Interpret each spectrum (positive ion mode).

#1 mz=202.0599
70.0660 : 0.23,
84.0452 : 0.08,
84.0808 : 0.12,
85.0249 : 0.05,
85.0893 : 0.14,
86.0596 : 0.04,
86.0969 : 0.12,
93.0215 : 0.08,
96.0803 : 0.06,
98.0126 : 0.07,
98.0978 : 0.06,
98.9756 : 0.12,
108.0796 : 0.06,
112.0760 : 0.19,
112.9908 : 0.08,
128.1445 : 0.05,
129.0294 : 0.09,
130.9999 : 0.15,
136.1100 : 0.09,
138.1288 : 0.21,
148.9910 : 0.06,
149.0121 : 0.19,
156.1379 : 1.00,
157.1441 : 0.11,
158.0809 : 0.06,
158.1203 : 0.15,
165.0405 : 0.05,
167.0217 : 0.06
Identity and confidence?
No confident formula. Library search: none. Elutes at 28 s.

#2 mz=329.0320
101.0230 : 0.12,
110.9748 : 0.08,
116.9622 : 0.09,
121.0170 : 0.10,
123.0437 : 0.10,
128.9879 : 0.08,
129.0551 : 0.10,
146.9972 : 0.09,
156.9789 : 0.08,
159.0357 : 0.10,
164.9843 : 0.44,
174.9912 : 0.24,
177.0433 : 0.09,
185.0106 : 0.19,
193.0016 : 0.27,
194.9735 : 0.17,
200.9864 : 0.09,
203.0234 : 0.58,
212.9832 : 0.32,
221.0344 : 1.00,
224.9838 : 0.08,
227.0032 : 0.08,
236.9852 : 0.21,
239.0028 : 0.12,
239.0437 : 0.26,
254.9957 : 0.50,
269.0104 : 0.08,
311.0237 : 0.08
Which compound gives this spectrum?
Likely metal adduct ion. Estimated probability 0.58. Elutes at 94 s.

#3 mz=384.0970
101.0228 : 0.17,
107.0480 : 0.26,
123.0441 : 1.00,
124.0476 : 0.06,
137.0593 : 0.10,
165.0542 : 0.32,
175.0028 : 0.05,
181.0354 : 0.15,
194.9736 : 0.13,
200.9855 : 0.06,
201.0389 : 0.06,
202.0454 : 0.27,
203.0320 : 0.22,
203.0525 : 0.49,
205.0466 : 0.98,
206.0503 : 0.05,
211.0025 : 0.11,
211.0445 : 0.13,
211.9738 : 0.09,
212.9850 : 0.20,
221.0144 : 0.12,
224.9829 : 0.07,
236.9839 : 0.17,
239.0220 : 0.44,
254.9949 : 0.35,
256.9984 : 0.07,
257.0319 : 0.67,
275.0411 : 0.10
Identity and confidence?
By mass alone: 123.0441 C7H7O2+, 101.0228 C4H5O3+. No confident formula. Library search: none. Elutes at 98 s.

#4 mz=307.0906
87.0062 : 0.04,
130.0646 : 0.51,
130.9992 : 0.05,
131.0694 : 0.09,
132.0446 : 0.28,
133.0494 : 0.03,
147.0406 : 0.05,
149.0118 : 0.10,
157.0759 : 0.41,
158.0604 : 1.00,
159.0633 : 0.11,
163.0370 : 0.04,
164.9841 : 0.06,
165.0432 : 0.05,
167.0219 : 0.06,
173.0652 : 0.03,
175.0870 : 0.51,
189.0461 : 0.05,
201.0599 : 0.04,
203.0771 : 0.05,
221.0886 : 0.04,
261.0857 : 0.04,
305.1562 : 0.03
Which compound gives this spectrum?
By mass alone: 157.0759 C10H9N2+, 130.0646 C9H8N+. Possible markers: 130.0646 (indole methylene). No confident formula. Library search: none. Elutes at 132 s.

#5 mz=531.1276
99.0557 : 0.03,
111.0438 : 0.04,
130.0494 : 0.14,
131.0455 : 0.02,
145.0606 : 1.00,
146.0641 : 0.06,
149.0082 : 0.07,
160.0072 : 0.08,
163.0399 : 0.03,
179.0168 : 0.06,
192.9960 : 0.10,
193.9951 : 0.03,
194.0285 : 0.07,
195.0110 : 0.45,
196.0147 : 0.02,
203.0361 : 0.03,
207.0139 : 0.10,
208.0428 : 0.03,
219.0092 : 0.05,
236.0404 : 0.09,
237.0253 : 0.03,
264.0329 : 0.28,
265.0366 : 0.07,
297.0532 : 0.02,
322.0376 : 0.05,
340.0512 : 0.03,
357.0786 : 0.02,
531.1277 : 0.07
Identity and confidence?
By mass alone: 145.0606 C5H9N2O3+, 130.0494 C5H8NO3+. No confident formula. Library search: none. Elutes at 144 s.

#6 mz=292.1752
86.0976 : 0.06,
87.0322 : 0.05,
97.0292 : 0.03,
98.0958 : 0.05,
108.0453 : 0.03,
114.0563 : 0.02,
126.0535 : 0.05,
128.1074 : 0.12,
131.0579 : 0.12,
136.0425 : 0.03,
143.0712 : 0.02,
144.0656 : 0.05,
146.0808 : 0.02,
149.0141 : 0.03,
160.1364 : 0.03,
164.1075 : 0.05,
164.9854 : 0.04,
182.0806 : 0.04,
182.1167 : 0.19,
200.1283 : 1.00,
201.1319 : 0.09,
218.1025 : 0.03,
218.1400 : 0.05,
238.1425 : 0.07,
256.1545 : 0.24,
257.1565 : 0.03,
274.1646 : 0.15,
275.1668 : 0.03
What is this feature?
Ion C13H26NO6+, likely [M+H]+ of C13H25NO6; structure open. Estimated probability 0.73. Elutes at 154 s.
Fragment ions: 98.0958: C6H12N+; 128.1074: C7H14NO+; 144.0656: C6H10NO3+; 164.1075: C10H14NO+; 182.1167: C10H16NO2+; 200.1283: C10H18NO3+ loss of C3H8O3; 238.1425: C13H20NO3+ loss of 3 H2O; 256.1545: C13H22NO4+ loss of 2 H2O; 274.1646: C13H24NO5+ loss of H2O

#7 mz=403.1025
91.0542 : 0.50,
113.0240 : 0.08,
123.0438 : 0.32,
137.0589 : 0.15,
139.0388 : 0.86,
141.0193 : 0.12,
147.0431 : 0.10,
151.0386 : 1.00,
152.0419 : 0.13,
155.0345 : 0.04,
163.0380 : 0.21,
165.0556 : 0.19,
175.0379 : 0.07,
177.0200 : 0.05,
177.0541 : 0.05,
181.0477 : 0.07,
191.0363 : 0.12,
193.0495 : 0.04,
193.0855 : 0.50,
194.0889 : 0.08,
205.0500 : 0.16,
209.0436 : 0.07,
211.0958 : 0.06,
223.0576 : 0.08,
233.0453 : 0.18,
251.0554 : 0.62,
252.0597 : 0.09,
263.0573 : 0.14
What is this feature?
Ion C20H19O9+, likely [M+H]+ of C20H18O9; structure open. Estimated probability 0.88. Elutes at 176 s.
Candidates for C20H18O9 [M+H]+, with the chance of each: O=C1COC(Cc2c(O)cc(O)c3c2OC(c2ccc(O)c(O)c2)C(O)C3)=C1O 0.43; O=C1COC(Cc2c(O)cc3c(c2O)CC(O)C(c2ccc(O)c(O)c2)O3)=C1O 0.18; none of these 0.39
Fragment ions: 91.0542: C7H7+; 113.0240: C5H5O3+; 123.0438: C7H7O2+; 137.0589: C8H9O2+; 139.0388: C7H7O3+; 147.0431: C9H7O2+; 151.0386: C8H7O3+; 155.0345: C7H7O4+; 163.0380: C9H7O3+; 175.0379: C10H7O3+; 177.0541: C10H9O3+; 193.0495: C10H9O4+; 193.0855: C11H13O3+; 205.0500: C11H9O4+; 209.0436: C10H9O5+; 251.0554: C12H11O6+

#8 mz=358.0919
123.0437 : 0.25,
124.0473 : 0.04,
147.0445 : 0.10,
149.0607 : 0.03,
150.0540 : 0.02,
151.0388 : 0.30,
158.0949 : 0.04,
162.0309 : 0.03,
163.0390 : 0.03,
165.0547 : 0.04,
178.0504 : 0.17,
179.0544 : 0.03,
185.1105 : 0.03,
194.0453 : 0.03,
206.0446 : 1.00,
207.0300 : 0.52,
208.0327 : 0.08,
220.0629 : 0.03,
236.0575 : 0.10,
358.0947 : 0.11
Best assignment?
By mass alone: 123.0437 C7H7O2+. No confident formula. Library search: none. Elutes at 203 s.

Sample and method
Source given for the study: food metagenome
MS platform: maXis
Material: food and beverage
Extract: ethanol
Method: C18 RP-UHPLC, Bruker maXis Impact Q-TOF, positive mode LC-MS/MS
Study: Global Foodomics dataset 3500
Tags: food
